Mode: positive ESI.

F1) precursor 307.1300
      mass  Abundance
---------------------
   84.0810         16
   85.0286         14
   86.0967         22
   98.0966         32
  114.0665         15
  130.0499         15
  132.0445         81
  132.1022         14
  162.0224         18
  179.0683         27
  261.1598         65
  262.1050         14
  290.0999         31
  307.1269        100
Low-mass fragments fit 98.0966 C6H12N+, 86.0967 C5H12N+, 84.0810 C5H10N+. Often a marker: 86.0967 (leucine or isoleucine immonium), 84.0810 (lysine or pipecolate immonium); isomers are possible. Elutes at 1.1 min.

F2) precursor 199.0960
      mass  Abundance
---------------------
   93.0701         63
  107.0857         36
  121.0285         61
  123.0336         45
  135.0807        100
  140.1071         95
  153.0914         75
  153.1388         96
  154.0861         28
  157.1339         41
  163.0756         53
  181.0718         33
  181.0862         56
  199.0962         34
Peaks explained: 153.0914 C9H13O2+, 135.0807 C9H11O+, 93.0701 C7H9+. Best ion formula, uncertain: C10H15O4+. Elutes at 1.0 min.

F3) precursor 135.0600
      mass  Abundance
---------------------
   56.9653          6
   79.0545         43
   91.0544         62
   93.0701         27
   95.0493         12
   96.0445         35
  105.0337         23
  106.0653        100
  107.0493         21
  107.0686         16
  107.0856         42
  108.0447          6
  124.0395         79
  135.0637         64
No confident match or formula. Elutes at 1.0 min.

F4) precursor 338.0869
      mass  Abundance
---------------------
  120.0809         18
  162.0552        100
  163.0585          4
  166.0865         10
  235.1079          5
Likely formula C15H15NO8 ([M+H]+, ion C15H16NO8+). Class: Organooxygen compounds. Elutes at 1.0 min.

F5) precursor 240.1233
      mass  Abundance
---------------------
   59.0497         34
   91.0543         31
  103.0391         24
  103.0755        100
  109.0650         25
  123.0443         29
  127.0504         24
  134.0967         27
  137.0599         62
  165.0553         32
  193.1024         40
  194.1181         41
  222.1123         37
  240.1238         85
[M+H]+ of C12H17NO4; best candidate, uncertain: CC(CO)NC(Cc1ccc(O)cc1)C(=O)O. Elutes at 1.0 min.
Ranked candidates for C12H17NO4 [M+H]+: CC(CO)NC(Cc1ccc(O)cc1)C(=O)O 52% | 3-(4-hydroxyphenyl)-2-(2-hydroxypropylamino)propanoic acid, CC(O)CNC(Cc1ccc(O)cc1)C(=O)O 12% | something else 36%

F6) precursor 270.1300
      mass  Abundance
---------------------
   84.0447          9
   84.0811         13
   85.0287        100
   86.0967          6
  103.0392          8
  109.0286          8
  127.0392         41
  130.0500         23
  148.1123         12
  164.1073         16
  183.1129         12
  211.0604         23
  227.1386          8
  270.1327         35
Low-mass fragments fit 130.0500 C5H8NO3+, 85.0287 C4H5O2+, 84.0811 C5H10N+. Elutes at 1.0 min.

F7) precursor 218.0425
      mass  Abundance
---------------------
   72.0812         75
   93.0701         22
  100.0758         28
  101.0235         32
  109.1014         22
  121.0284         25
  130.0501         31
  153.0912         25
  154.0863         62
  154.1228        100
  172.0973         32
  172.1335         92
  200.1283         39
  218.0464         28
Best ion formula, uncertain: C9H9NNaO4+. This ion alone may not settle the call. Much of the strong signal is not assigned to this ion. Elutes at 1.0 min.

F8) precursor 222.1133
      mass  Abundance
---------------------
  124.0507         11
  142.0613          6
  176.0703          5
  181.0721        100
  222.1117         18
Ion formula C12H16NO3+; adduct and structure open. A better scan would help confirm this. Elutes at 1.1 min.

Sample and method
Organism or sample type: Homo sapiens
Mass spectrometer: Q Exactive
This injection: method: C18 positive ESI, Q Exactive; material: urine; clinical group: healthy; extract: methanol
Data set: Amerindians UrbanizationGradient
Keywords: feces, urine, skin, urban
Repository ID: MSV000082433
